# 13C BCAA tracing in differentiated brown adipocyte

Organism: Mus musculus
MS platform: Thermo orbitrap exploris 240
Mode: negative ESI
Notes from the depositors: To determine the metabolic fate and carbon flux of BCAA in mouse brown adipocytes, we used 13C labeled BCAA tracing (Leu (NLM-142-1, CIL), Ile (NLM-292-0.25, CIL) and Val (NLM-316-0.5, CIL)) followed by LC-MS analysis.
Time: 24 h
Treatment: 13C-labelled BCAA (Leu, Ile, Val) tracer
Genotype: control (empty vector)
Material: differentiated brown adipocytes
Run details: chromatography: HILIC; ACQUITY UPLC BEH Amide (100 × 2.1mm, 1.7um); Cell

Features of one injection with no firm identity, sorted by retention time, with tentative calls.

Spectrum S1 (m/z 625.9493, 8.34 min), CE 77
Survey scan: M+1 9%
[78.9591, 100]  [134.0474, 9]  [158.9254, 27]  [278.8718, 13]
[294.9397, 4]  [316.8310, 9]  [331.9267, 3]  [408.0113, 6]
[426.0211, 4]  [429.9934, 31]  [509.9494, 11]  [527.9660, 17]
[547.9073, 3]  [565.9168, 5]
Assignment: Reads as inorganic or metal-containing ion. Confidence 0.80.

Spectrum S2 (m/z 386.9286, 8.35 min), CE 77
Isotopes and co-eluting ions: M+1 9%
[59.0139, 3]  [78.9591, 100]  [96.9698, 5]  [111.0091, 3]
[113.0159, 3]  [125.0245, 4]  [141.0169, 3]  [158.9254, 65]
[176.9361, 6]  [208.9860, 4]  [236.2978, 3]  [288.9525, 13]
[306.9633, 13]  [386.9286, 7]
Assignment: Neutral losses: HPO3 to 306.9633, H3PO4 to 288.9525.

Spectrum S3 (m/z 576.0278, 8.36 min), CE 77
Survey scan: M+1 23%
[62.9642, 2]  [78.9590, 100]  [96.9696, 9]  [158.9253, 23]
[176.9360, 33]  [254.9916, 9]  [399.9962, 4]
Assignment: Reads as inorganic or metal-containing ion. Confidence 0.80.

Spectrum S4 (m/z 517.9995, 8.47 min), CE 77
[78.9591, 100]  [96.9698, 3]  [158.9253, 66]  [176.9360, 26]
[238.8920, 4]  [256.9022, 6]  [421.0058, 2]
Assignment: Tentative composition C10H15N7O12P3-. Confidence 0.51.
Annotated peaks: 78.9591 O3P-
Possible structures for C10H16N7O12P3 [M-H]- (probability): N=NC1C(COP(=O)(O)OP(=O)(O)OP(=O)(O)O)OC(n2cnc3c(N)ncnc32)C1O: 0.12; other: 0.88

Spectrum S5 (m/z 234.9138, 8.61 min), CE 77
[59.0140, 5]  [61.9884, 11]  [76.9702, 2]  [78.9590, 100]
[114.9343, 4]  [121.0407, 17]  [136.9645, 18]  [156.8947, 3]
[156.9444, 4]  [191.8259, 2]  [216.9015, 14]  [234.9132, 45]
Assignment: Reads as inorganic or metal-containing ion. Confidence 0.80. The spectrum may be mixed.

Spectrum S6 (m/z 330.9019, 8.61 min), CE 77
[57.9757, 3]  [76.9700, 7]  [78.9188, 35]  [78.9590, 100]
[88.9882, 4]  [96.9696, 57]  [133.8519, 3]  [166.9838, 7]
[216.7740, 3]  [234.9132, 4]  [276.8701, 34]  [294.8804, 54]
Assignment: Reads as inorganic or metal-containing ion. Confidence 0.80.

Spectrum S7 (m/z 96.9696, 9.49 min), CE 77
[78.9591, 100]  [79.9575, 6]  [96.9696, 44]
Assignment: Reads as inorganic or metal-containing ion. Confidence 0.65.

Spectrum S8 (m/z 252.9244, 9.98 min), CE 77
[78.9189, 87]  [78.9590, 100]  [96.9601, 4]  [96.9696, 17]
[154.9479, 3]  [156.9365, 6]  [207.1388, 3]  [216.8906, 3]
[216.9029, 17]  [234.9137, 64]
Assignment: Reads as inorganic or metal-containing ion. Confidence 0.80. The spectrum may be mixed.

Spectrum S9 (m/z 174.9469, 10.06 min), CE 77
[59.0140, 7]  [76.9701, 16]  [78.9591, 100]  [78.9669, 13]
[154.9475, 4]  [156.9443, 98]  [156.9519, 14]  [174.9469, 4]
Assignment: Reads as inorganic or metal-containing ion. Confidence 0.80. The spectrum may be mixed.

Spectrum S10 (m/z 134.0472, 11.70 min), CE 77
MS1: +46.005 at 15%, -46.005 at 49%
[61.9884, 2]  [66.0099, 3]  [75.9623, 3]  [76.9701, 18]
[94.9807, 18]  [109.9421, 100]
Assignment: Tentative composition C5H4N5-. Some main peaks are unassigned, so the spectrum may be mixed.
